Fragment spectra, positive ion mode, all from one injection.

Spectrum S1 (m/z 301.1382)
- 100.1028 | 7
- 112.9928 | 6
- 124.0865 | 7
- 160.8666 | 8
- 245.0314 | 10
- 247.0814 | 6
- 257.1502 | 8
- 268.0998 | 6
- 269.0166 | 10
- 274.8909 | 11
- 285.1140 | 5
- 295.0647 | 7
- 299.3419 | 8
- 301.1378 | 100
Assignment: Ion formula probably C16H22NaO4+. This scan alone may not settle the call. Observed at 5.0 min.

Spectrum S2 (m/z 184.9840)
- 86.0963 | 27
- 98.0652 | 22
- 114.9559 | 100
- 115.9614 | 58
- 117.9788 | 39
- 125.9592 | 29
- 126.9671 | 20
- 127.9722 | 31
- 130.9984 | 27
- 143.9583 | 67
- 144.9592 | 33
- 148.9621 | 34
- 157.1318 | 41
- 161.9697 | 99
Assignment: Reads as inorganic or metal-containing ion. This scan alone may not settle the call. Estimated probability 0.69. Observed at 6.8 min.

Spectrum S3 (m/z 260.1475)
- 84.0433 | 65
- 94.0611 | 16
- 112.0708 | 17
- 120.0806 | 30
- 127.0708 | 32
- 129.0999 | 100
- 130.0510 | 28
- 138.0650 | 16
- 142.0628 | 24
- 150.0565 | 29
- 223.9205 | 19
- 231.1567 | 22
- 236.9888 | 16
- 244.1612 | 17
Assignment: Ion formula probably C12H22NO5+. The call may need more than this one scan. Observed at 0.9 min.

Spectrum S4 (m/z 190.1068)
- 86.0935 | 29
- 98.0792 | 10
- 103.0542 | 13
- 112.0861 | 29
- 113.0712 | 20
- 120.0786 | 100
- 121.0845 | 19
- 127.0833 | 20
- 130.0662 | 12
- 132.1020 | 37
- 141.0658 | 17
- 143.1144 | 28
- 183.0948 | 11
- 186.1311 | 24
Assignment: Ion formula probably C8H16NO4+. Observed at 0.6 min.

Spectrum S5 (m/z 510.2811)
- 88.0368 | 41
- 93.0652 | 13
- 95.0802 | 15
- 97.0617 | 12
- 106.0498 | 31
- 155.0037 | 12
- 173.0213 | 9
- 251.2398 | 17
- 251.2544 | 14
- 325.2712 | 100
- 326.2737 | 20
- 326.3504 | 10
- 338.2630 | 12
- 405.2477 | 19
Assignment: Probably LPS 17:1, C23H44NO9P, as [M+H]+. Observed at 4.6 min.

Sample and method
Source given for the study: Homo sapiens
Acquired on: maXis
Preparation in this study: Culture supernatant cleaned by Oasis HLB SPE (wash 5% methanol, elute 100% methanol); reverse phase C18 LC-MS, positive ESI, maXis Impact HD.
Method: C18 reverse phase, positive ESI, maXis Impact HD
Strain: Veillonella montpellierensis DNF00314
Setting: anaerobic
Medium: reinforced clostridial medium
Material: culture supernatant
Extract: SPE, 100% methanol elution
Title: HMP cultures full set
